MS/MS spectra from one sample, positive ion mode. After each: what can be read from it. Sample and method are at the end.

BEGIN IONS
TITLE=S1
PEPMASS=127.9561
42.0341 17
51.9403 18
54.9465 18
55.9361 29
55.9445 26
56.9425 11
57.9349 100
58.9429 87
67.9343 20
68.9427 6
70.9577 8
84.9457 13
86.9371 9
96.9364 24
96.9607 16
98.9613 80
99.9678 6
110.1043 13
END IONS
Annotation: Likely inorganic or metal-containing ion. Confidence 0.80.

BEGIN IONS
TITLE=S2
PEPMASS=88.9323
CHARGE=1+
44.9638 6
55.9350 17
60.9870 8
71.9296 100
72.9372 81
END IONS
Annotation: Likely inorganic or metal-containing ion. Confidence 0.80.

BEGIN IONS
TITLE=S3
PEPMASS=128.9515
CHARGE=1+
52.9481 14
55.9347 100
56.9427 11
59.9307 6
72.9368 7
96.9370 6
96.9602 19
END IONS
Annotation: Likely inorganic or metal-containing ion. Confidence 0.80.

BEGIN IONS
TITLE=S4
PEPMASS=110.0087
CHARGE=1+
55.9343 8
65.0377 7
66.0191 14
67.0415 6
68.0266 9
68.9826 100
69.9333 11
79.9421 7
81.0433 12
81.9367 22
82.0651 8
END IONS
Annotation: Likely inorganic or metal-containing ion. Confidence 0.80.

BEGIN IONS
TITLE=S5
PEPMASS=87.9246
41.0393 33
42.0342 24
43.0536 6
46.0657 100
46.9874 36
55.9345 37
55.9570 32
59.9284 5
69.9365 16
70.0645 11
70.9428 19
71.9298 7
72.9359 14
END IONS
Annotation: Unknown.

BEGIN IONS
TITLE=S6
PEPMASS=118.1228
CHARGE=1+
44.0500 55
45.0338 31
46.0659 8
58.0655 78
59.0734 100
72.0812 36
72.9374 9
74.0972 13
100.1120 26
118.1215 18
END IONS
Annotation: Likely N,N-Diethylethanolamine, CCN(CC)CCO (C6H15NO, [M+H]+). Likely class: Organonitrogen compounds. Confidence 0.80.
Peaks: 44.0500 C2H6N+ (loss of C4H10O); 45.0338 C2H5O+ (loss of C4H11N); 46.0659 C2H8N+ (loss of C4H8O); 58.0655 C3H8N+ (loss of C3H8O); 72.0812 C4H10N+ (loss of C2H6O); 74.0972 C4H12N+ (loss of C2H4O); 100.1120 C6H14N+ (loss of H2O); 118.1215 precursor
Ranked candidates for C6H15NO [M+H]+: 0.80 N,N-Diethylethanolamine, CCN(CC)CCO; 0.20 something else

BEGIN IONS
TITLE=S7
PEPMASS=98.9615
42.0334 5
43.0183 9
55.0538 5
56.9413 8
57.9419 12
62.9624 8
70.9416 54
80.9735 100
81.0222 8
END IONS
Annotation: Likely inorganic or metal-containing ion. Confidence 0.80.

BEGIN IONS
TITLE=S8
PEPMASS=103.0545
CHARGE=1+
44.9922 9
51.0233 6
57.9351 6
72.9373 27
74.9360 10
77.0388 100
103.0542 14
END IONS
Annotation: Best ion formula, uncertain: C8H7+. The call may need more than this one scan. Confidence 0.56.
Peaks: 51.0233 C4H3+ (loss of C4H4); 77.0388 C6H5+ (loss of C2H2); 103.0542 precursor

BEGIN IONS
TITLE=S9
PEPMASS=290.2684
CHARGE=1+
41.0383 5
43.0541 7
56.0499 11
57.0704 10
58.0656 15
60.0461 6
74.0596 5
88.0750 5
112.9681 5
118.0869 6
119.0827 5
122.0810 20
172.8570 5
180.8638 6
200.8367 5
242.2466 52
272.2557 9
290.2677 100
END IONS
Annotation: C16H36NO3+; most likely C16H35NO3 as [M+H]+. No structure assigned. Confidence 0.85.
Peaks: 41.0383 C3H5+; 43.0541 C3H7+; 56.0499 C3H6N+; 57.0704 C4H9+; 58.0656 C3H8N+; 74.0596 C3H8NO+; 88.0750 C4H10NO+; 118.0869 C5H12NO2+; 122.0810 C4H12NO3+; 242.2466 C15H32NO+ (loss of CH4O2); 290.2677 precursor
Ranked candidates for C16H35NO3 [M+H]+: 0.49 N,N-bis(2-hydroxyethyl)dodecan-1-amine oxide, CCCCCCCCCCCC[N+]([O-])(CCO)CCO; 0.51 something else

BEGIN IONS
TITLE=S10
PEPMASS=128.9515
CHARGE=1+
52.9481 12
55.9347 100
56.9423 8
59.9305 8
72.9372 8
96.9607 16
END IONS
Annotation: Likely inorganic or metal-containing ion. Confidence 0.80.

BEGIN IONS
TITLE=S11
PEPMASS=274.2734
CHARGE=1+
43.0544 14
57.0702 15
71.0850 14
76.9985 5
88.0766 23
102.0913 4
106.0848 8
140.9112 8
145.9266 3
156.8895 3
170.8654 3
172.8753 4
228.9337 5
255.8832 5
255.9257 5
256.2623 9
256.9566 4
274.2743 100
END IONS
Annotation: Composition C16H36NO2+; not identified further.

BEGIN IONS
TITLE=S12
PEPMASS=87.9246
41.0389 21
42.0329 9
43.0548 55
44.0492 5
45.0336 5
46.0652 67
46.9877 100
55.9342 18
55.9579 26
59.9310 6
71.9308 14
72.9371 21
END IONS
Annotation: Unknown.

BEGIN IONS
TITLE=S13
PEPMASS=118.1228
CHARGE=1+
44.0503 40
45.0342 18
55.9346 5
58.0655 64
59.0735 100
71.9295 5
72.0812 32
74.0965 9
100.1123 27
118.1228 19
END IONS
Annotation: Likely N,N-Diethylethanolamine, CCN(CC)CCO (C6H15NO, [M+H]+). Confidence 0.80.
Peaks: 44.0503 C2H6N+ (loss of C4H10O); 45.0342 C2H5O+ (loss of C4H11N); 58.0655 C3H8N+ (loss of C3H8O); 72.0812 C4H10N+ (loss of C2H6O); 74.0965 C4H12N+ (loss of C2H4O); 100.1123 C6H14N+ (loss of H2O); 118.1228 precursor
Ranked candidates for C6H15NO [M+H]+: 0.80 N,N-Diethylethanolamine, CCN(CC)CCO; 0.20 something else

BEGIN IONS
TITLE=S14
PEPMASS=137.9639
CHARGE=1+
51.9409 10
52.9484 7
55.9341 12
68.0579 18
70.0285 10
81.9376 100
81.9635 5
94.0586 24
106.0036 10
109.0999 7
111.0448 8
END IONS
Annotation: Likely inorganic or metal-containing ion. Confidence 0.80.

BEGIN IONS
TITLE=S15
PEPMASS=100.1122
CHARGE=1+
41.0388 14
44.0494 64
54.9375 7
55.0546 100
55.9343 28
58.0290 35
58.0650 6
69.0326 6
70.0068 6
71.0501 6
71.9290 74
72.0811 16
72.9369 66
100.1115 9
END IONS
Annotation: C6H14N+; most likely C6H13N as [M+H]+. No structure assigned.

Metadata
Organism: Homo sapiens
Instrument: 6545 Q-TOF LC/MS
Study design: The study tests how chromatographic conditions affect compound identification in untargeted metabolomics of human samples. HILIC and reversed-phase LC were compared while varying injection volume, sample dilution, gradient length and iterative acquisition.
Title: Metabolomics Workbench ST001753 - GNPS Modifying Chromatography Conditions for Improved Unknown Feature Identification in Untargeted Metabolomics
Tags: GNPS
